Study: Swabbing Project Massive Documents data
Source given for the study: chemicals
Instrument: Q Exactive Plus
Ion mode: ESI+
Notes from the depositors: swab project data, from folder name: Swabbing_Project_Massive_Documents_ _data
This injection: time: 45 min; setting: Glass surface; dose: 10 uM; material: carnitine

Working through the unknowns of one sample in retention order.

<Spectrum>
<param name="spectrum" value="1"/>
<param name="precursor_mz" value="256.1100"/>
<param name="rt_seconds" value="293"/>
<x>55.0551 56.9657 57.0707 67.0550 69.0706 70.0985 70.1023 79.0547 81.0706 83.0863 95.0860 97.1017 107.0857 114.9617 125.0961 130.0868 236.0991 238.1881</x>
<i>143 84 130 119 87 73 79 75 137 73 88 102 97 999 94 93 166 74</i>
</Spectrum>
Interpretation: Best ion formula, uncertain: C13H19ClNO2+. This scan alone may not settle the call. Some main peaks are unassigned, so the spectrum may be mixed.

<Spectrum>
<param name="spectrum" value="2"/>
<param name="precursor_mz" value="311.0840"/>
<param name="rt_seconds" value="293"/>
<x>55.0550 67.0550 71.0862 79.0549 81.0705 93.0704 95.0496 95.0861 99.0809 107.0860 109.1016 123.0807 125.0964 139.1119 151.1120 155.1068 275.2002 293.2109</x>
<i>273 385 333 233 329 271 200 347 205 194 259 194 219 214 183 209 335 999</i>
<ann>"C4H7+" "C5H7+" "C5H11+" "C6H7+" "C6H9+" "C7H9+" "C6H7O+" "C7H11+" "C6H11O+" "C8H11+" "C8H13+" "C8H11O+" "C8H13O+" "C9H15O+" "C10H15O+" "C9H15O2+" "" ""</ann>
</Spectrum>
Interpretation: Best ion formula, uncertain: C12H15N4O4S+. This scan alone may not settle the call. Estimated probability 0.63.
Candidates for C12H14N4O4S [M+H]+, with the chance of each: Sulfadimethoxine, COc1cc(NS(=O)(=O)c2ccc(N)cc2)nc(OC)n1 (0.24); Sulfadoxine, COc1ncnc(NS(=O)(=O)c2ccc(N)cc2)c1OC (0.05); not listed (0.71)

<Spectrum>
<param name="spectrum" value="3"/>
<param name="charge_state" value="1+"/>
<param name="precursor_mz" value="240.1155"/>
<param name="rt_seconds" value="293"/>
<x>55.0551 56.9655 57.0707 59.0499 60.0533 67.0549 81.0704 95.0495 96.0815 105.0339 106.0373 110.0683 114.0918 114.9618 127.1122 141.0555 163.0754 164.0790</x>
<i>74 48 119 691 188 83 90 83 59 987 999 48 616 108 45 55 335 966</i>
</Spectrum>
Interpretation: By mass alone: 96.0815 C6H10N+, 81.0704 C6H9+, 67.0549 C5H7+, 59.0499 C3H7O+, 57.0707 C4H9+, 55.0551 C4H7+.

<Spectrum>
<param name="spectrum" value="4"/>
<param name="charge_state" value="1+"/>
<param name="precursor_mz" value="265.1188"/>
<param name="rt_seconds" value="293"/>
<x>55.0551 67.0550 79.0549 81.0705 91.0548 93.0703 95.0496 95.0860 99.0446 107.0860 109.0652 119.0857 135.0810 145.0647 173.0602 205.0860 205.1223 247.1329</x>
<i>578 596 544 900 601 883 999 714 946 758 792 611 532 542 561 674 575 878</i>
<ann>"C4H7+" "C5H7+" "C6H7+ (piece *c1ccccc1)" "C6H9+" "C7H7+ benzyl/tropylium" "C7H9+ (piece *Cc1ccccc1)" "C6H7O+" "C7H11+" "C5H7O2+" "C8H11+" "C7H9O+" "C9H11+" "C9H11O+" "C10H9O+" "C11H9O2+" "C12H13O3+" "" ""</ann>
</Spectrum>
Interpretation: Likely Phenylacetylglutamine, NC(=O)CCC(NC(=O)Cc1ccccc1)C(=O)O (C13H16N2O4, [M+H]+). Class: Carboxylic acids and derivatives. This scan alone may not settle the call. Estimated probability 0.75.
Candidates for C13H16N2O4 [M+H]+, with the chance of each: Phenylacetylglutamine, NC(=O)CCC(NC(=O)Cc1ccccc1)C(=O)O (0.75); not listed (0.25)

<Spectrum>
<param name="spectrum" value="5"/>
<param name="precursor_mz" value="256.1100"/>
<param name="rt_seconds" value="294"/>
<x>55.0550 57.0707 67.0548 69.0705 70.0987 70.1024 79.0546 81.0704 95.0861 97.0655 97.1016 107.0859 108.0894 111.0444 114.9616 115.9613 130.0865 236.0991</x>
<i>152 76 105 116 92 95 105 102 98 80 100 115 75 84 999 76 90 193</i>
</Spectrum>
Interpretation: Best ion formula, uncertain: C13H19ClNO2+. This scan alone may not settle the call.

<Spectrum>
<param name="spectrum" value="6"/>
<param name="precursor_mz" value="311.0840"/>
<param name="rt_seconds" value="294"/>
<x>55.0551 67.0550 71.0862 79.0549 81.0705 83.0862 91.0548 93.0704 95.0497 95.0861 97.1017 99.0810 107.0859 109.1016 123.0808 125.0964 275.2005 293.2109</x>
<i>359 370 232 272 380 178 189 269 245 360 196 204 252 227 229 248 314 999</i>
<ann>"C4H7+" "C5H7+" "C5H11+" "C6H7+" "C6H9+" "C6H11+" "C7H7+" "C7H9+" "C6H7O+" "C7H11+" "" "C6H11O+" "C8H11+" "C8H13+" "C8H11O+" "C8H13O+" "" ""</ann>
</Spectrum>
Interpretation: Best ion formula, uncertain: C12H15N4O4S+. This scan alone may not settle the call. Estimated probability 0.69.

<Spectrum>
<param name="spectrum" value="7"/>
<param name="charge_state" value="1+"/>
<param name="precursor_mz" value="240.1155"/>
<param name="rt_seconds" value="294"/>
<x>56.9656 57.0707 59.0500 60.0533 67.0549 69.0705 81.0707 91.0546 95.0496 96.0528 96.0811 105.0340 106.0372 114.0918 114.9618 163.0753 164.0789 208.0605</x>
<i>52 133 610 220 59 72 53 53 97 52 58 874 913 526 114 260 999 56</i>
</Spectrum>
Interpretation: By mass alone: 96.0811 C6H10N+, 91.0546 C7H7+, 81.0707 C6H9+, 69.0705 C5H9+, 67.0549 C5H7+, 59.0500 C3H7O+, 57.0707 C4H9+.

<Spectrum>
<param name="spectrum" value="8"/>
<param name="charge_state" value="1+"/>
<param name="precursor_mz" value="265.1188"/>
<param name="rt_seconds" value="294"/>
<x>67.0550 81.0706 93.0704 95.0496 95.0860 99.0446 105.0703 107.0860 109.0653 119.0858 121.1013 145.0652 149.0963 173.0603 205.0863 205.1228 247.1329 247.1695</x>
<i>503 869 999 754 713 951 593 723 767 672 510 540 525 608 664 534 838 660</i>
<ann>"C5H7+" "C6H9+" "C7H9+ (piece *Cc1ccccc1)" "C6H7O+" "C7H11+" "C5H7O2+" "C8H9+" "C8H11+" "C7H9O+" "C9H11+" "" "C10H9O+" "C10H13O+" "C11H9O2+" "C12H13O3+" "" "" ""</ann>
</Spectrum>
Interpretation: Likely Phenylacetylglutamine, NC(=O)CCC(NC(=O)Cc1ccccc1)C(=O)O (C13H16N2O4, [M+H]+). Class: Carboxylic acids and derivatives. This scan alone may not settle the call. Estimated probability 0.73.
Candidates for C13H16N2O4 [M+H]+, with the chance of each: Phenylacetylglutamine, NC(=O)CCC(NC(=O)Cc1ccccc1)C(=O)O (0.73); 2-amino-5-oxo-5-[(2-phenylacetyl)amino]pentanoic acid, NC(CCC(=O)NC(=O)Cc1ccccc1)C(=O)O (0.03); not listed (0.24)
